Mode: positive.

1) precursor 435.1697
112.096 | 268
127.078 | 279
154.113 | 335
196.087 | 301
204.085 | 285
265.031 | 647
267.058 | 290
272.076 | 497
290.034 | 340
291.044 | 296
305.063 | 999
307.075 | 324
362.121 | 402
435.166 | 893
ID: [M+H]+ of C23H25F3N2OS; best candidate, uncertain: Flupenthixol, OCCN1CCN(CCC=C2c3ccccc3Sc3ccc(C(F)(F)F)cc32)CC1. Likely class: Benzothiazines. (p = 0.58). It comes off at 262 s.
Candidates for C23H25F3N2OS [M+H]+, with the chance of each: Flupenthixol, OCCN1CCN(CCC=C2c3ccccc3Sc3ccc(C(F)(F)F)cc32)CC1, p=0.58; OCCN1CCN(CC=CC2c3ccccc3Sc3ccc(C(F)(F)F)cc32)CC1, p=0.12; not listed, p=0.30
Peaks: 265.031 C14H8F3S+; 291.044 C16H10F3S+; 305.063 C17H12F3S+; 307.075 C17H14F3S+; 362.121 C20H19F3NS+; 435.166 C23H26F3N2OS+ precursor

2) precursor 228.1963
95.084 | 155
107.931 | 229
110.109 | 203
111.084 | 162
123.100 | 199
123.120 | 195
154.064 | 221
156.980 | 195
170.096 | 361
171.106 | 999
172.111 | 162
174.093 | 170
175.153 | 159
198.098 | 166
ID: Best ion formula, uncertain: C13H26NO2+. Much of the strong signal is not assigned to this ion. It comes off at 279 s.

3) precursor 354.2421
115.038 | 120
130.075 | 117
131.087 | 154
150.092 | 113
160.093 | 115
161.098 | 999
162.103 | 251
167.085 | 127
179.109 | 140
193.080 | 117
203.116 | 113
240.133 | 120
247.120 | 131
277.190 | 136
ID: Best ion formula, uncertain: C23H32NO2+. It comes off at 286 s.

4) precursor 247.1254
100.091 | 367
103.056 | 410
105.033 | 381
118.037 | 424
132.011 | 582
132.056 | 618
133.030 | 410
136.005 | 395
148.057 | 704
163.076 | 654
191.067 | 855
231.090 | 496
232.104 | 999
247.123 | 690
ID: Best ion formula, uncertain: C17H15N2+. This scan alone may not settle the call. Much of the strong signal is not assigned to this ion. It comes off at 288 s.

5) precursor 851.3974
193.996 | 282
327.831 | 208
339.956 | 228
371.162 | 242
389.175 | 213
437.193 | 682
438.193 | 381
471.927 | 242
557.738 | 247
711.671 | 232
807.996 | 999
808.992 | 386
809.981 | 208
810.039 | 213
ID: Best ion formula, uncertain: C48H60NaO12+. This scan alone may not settle the call. Much of the strong signal is not assigned to this ion. It comes off at 315 s.

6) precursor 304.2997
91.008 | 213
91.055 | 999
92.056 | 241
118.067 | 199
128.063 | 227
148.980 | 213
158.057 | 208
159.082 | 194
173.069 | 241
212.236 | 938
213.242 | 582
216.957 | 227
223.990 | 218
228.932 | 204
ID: [M]+ of C21H38N; a weak lead is Benzododecinium, CCCCCCCCCCCC[N+](C)(C)Cc1ccccc1 or something close to it. Much of the strong signal is not assigned to this ion. It comes off at 325 s.

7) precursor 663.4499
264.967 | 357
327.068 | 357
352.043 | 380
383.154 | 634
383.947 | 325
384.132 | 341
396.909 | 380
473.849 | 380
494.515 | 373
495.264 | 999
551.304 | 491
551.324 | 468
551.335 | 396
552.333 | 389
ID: Best ion formula, uncertain: C42H64O4P+. This scan alone may not settle the call. Much of the strong signal is not assigned to this ion. It comes off at 326 s.

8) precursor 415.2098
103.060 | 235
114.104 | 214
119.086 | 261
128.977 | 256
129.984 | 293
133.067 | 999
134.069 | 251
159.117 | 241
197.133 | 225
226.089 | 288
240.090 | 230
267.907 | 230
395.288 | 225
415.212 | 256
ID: Best ion formula, uncertain: C22H32NaO6+. This scan alone may not settle the call. Much of the strong signal is not assigned to this ion. It comes off at 329 s.

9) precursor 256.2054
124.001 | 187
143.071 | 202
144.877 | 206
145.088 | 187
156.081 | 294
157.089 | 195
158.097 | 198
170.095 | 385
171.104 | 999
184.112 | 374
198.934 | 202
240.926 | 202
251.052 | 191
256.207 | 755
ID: Best ion formula, uncertain: C18H26N+. It comes off at 333 s.

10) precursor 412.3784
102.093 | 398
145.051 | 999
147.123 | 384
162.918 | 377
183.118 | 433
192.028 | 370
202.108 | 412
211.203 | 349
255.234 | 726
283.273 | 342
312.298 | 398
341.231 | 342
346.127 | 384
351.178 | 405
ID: Best ion formula, uncertain: C25H50NO3+. Much of the strong signal is not assigned to this ion. It comes off at 334 s.

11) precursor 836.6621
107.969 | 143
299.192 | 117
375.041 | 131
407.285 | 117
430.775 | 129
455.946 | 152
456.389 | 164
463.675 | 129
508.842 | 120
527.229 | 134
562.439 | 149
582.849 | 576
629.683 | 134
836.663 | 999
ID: Best ion formula, uncertain: C49H90NO9+. This scan alone may not settle the call. It comes off at 340 s.

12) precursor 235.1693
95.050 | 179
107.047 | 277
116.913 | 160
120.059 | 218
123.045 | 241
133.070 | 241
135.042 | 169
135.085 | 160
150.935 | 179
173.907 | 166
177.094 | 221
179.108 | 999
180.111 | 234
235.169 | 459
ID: Best ion formula, uncertain: C15H23O2+. Much of the strong signal is not assigned to this ion. It comes off at 348 s.

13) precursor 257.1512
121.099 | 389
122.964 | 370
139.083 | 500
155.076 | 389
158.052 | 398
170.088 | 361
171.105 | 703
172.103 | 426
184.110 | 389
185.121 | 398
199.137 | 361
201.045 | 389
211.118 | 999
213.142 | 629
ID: Best ion formula, uncertain: C15H22NaO2+. Another ion of the same compound would help confirm this. Much of the strong signal is not assigned to this ion. It comes off at 350 s.

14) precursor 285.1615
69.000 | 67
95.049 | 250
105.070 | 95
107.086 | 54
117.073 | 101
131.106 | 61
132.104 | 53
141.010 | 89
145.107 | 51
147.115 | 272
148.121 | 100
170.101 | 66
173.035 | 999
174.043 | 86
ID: C15H26O3P+; most likely C15H25O3P as [M+H]+. No structure assigned. Likely class: Benzene and substituted derivatives. This scan alone may not settle the call. (p = 0.90). It comes off at 351 s.
Peaks: 105.070 C8H9+; 107.086 C8H11+; 147.115 C11H15+; 173.035 C7H10O3P+

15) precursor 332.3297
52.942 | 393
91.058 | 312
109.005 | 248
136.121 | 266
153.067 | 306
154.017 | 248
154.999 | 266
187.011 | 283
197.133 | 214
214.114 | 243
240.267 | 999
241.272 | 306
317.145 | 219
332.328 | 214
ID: [M]+ of C23H42N; probably Benzyl-dimethyl-tetradecylammonium, CCCCCCCCCCCCCC[N+](C)(C)Cc1ccccc1 or a near isomer. Much of the strong signal is not assigned to this ion. It comes off at 352 s.

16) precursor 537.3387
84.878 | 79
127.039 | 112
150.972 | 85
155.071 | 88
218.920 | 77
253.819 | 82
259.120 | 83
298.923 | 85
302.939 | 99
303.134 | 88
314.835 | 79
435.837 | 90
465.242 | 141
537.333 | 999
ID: Best ion formula, uncertain: C28H50NaO8+. This scan alone may not settle the call. It comes off at 353 s.

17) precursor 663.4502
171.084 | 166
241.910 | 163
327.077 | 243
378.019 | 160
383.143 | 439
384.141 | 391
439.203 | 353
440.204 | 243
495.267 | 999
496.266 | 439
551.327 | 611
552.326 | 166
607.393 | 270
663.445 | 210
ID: [M+H]+ of C42H63O4P; a weak lead is Tris(2,4-di-tert-butylphenyl)phosphate, CC(C)(C)c1ccc(OP(=O)(Oc2ccc(C(C)(C)C)cc2C(C)(C)C)Oc2ccc(C(C)(C)C)cc2C(C)(C)C)c(C(C)(C)C)c1 or something close to it. Likely class: Organic phosphoric acids and derivatives. (p = 0.58). It comes off at 354 s.
Candidates for C42H63O4P [M+H]+, with the chance of each: Tris(2,4-di-tert-butylphenyl)phosphate, CC(C)(C)c1ccc(OP(=O)(Oc2ccc(C(C)(C)C)cc2C(C)(C)C)Oc2ccc(C(C)(C)C)cc2C(C)(C)C)c(C(C)(C)C)c1, p=0.43; tris(2,6-ditert-butylphenyl) phosphate, CC(C)(C)c1cccc(C(C)(C)C)c1OP(=O)(Oc1c(C(C)(C)C)cccc1C(C)(C)C)Oc1c(C(C)(C)C)cccc1C(C)(C)C, p=0.04; not listed, p=0.53
Peaks: 383.143 C22H24O4P+; 439.203 C26H32O4P+; 495.267 C30H40O4P+; 551.327 C34H48O4P+; 607.393 C38H56O4P+; 663.445 C42H64O4P+ precursor

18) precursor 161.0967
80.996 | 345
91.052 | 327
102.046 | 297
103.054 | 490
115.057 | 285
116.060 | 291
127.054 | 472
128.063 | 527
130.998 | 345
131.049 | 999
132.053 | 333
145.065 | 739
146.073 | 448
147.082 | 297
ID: Composition C11H13O+; not identified further. This scan alone may not settle the call. (p = 0.96). It comes off at 358 s.
Peaks: 91.052 C7H7+; 103.054 C8H7+; 127.054 C10H7+; 131.049 C9H7O+; 145.065 C10H9O+

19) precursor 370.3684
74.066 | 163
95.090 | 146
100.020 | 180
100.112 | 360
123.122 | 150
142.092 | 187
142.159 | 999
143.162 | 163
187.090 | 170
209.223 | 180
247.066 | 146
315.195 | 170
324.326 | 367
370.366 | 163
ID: Best ion formula, uncertain: C23H48NO2+. Much of the strong signal is not assigned to this ion. It comes off at 359 s.

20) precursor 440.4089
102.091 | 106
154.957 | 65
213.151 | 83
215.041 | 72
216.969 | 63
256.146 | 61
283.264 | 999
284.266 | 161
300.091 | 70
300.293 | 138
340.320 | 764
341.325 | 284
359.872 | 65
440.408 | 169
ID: C27H54NO3+; most likely C27H53NO3 as [M+H]+. No structure assigned. Likely class: Fatty Acyls. (p = 0.90). It comes off at 360 s.
Candidates for C27H53NO3 [M+H]+, with the chance of each: CCCCCCCCCCCCCCCC(=O)OCCN1C(C)(C)CC(O)CC1(C)C (in silico), p=0.21; not listed, p=0.79
Peaks: 102.091 C5H12NO+; 283.264 C18H35O2+; 340.320 C21H42NO2+; 440.408 C27H54NO3+ precursor

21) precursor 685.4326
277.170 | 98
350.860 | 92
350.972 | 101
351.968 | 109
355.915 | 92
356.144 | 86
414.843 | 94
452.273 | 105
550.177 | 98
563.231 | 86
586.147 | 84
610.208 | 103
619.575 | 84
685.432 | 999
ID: Composition C42H63NaO4P+; not identified further. Another ion of the same compound would help confirm this. It comes off at 360 s.

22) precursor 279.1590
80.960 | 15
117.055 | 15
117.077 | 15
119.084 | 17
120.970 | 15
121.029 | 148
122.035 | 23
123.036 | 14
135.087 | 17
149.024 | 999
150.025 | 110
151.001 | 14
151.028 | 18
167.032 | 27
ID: [M+H]+ of C16H22O4; a weak lead is Dibutyl phthalate, CCCCOC(=O)c1ccccc1C(=O)OCCCC or something close to it. Likely class: Benzene and substituted derivatives. (p = 0.52). It comes off at 367 s.
Candidates for C16H22O4 [M+H]+, with the chance of each: Dibutyl phthalate, CCCCOC(=O)c1ccccc1C(=O)OCCCC, p=0.52; Diisobutyl phthalate, CC(C)COC(=O)c1ccccc1C(=O)OCC(C)C, p=0.15; MEHP, CCCCC(CC)COC(=O)c1ccccc1C(=O)O, p=0.03; not listed, p=0.30
Peaks: 121.029 C7H5O2+; 149.024 C8H5O3+

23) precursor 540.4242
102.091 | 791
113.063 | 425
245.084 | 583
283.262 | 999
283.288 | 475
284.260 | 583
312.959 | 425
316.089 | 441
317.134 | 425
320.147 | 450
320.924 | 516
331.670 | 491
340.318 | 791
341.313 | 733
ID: Best ion formula, uncertain: C31H58NO6+. This scan alone may not settle the call. Much of the strong signal is not assigned to this ion. It comes off at 367 s.

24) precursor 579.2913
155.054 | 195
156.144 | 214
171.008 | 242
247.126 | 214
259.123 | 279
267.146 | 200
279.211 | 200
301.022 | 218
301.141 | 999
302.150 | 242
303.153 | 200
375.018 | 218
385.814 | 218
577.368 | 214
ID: Best ion formula, uncertain: C32H44NaO8+. This scan alone may not settle the call. (p = 0.87). It comes off at 370 s.
Peaks: 155.054 C4H11O6+; 267.146 C11H23O7+; 279.211 C21H27+; 303.153 C16H24NaO4+

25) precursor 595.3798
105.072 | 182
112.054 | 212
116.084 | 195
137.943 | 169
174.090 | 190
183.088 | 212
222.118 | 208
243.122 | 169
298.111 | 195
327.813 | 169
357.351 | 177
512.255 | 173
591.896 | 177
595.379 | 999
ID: Best ion formula, uncertain: C33H55O9+. This scan alone may not settle the call. Much of the strong signal is not assigned to this ion. It comes off at 373 s.

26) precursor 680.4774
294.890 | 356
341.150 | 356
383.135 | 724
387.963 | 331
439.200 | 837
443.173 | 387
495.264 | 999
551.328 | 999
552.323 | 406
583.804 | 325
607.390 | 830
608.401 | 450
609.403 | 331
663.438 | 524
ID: Best ion formula, uncertain: C42H67NO4P+. Another ion of the same compound would help confirm this. It comes off at 379 s.

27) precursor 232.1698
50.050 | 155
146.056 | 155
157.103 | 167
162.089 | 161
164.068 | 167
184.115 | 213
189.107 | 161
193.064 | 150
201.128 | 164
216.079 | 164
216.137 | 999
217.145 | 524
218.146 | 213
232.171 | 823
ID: Best ion formula, uncertain: C15H22NO+. It comes off at 380 s.

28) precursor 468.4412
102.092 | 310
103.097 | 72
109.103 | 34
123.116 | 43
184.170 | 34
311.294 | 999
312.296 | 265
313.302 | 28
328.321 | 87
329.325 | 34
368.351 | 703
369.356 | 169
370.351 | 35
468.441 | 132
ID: [M+H]+ of C29H57NO3; a weak lead is CCCCCCCCCCCCCCCCCC(=O)OCCN1C(C)(C)CC(O)CC1(C)C or something close to it. Likely class: Fatty Acyls. (p = 0.61). It comes off at 382 s.
Candidates for C29H57NO3 [M+H]+, with the chance of each: CCCCCCCCCCCCCCCCCC(=O)OCCN1C(C)(C)CC(O)CC1(C)C, p=0.61; not listed, p=0.39
Peaks: 102.092 C5H12NO+; 123.116 C9H15+; 311.294 C20H39O2+; 328.321 C20H42NO2+; 368.351 C23H46NO2+; 468.441 C29H58NO3+ precursor

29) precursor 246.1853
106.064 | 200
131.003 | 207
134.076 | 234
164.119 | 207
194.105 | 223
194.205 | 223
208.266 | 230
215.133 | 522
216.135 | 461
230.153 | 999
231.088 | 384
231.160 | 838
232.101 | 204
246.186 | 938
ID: Best ion formula, uncertain: C16H24NO+. It comes off at 388 s.

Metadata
Acquired on: maXis
Sample: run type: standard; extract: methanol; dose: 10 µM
Data set: NIH Pharmacologically Active Library
